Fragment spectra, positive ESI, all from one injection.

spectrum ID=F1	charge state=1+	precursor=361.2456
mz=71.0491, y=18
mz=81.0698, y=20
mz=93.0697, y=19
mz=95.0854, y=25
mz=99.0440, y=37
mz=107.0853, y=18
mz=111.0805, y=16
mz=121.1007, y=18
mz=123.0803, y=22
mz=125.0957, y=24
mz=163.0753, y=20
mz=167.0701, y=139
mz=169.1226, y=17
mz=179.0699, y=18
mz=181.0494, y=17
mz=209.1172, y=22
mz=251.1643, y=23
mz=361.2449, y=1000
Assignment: Fragments with one fitting formula: 169.1226 C10H17O2+, 125.0957 C8H13O+, 123.0803 C8H11O+, 121.1007 C9H13+, 111.0805 C7H11O+, 107.0853 C8H11+, 99.0440 C5H7O2+, 95.0854 C7H11+, 93.0697 C7H9+, 81.0698 C6H9+, 71.0491 C4H7O+. tR 4.7 min.

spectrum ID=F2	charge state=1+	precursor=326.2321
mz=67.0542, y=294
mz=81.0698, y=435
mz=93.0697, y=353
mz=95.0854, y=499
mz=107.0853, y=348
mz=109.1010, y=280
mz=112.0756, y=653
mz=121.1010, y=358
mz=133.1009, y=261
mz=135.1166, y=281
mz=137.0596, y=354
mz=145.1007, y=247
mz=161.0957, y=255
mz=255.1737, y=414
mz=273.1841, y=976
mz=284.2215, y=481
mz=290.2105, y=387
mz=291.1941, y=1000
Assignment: The ion is C18H32NO4+. tR 4.8 min.
Peaks: 67.0542 C5H7+; 81.0698 C6H9+; 93.0697 C7H9+; 95.0854 C7H11+; 107.0853 C8H11+; 109.1010 C8H13+; 112.0756 C6H10NO+; 121.1010 C9H13+; 133.1009 C10H13+; 135.1166 C10H15+; 137.0596 C8H9O2+; 145.1007 C11H13+; 161.0957 C11H13O+; 255.1737 C18H23O+; 273.1841 C18H25O2+; 284.2215 C16H30NO3+; 290.2105 C18H28NO2+

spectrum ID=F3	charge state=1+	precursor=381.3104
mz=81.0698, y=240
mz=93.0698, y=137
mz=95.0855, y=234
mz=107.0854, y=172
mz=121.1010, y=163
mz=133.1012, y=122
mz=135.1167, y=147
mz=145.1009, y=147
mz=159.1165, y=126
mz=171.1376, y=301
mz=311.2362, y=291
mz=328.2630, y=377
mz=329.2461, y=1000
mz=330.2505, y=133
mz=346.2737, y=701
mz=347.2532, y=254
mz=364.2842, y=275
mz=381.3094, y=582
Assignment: Tentative composition C22H41N2O3+. This spectrum alone may not be enough to confirm it. tR 5.4 min.
Peaks: 81.0698 C6H9+; 93.0698 C7H9+; 95.0855 C7H11+; 107.0854 C8H11+; 121.1010 C9H13+; 133.1012 C10H13+; 135.1167 C10H15+; 145.1009 C11H13+; 159.1165 C12H15+; 171.1376 C10H19O2+; 328.2630 C22H34NO+; 346.2737 C22H36NO2+; 364.2842 C22H38NO3+; 381.3094 C22H41N2O3+ (precursor)

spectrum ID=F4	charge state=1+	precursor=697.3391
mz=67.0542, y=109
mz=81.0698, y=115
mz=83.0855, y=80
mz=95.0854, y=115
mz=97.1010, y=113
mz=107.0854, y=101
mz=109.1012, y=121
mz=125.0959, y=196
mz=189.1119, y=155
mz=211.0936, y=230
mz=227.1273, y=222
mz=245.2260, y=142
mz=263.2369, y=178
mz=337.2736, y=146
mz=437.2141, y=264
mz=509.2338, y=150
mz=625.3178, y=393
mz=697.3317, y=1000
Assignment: Fragments with one fitting formula: 125.0959 C8H13O+, 109.1012 C8H13+, 107.0854 C8H11+, 97.1010 C7H13+, 95.0854 C7H11+, 83.0855 C6H11+, 81.0698 C6H9+, 67.0542 C5H7+. Tentative formulas, best first: C33H54NaO14+, score 0.23. tR 6.1 min.

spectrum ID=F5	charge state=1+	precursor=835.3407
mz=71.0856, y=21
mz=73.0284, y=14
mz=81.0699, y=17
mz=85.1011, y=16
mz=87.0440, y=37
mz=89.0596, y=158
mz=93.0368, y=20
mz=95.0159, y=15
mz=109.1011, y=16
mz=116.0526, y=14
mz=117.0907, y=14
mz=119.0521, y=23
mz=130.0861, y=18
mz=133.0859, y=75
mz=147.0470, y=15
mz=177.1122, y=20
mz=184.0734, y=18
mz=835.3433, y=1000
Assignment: Tentative composition C42H51N4O14+. This spectrum alone may not be enough to confirm it. tR 8.2 min.
Peaks: 71.0856 C5H11+; 73.0284 C3H5O2+; 81.0699 C6H9+; 85.1011 C6H13+; 87.0440 C4H7O2+; 89.0596 C4H9O2+; 109.1011 C8H13+; 117.0907 C6H13O2+; 130.0861 C6H12NO2+; 133.0859 C6H13O3+; 177.1122 C8H17O4+; 835.3433 C42H51N4O14+ (precursor)

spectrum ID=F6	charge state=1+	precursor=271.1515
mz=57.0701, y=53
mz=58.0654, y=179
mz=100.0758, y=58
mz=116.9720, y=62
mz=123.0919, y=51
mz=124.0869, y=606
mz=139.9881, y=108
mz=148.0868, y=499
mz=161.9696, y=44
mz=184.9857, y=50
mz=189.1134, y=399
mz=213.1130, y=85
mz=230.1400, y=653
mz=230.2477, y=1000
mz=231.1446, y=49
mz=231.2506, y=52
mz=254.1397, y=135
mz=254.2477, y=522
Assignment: Fragments with one fitting formula: 148.0868 C8H10N3+, 124.0869 C6H10N3+, 123.0919 C7H11N2+, 100.0758 C5H10NO+, 58.0654 C3H8N+, 57.0701 C4H9+. tR 12.1 min.

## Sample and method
Source given for the study: built environment
Instrument: Q Exactive
Run details: material: metal surface swab; method: C18 positive ESI Q Exactive Plus; setting: research building; extract: 50% ethanol; surface location: door_handle_lab
Dataset: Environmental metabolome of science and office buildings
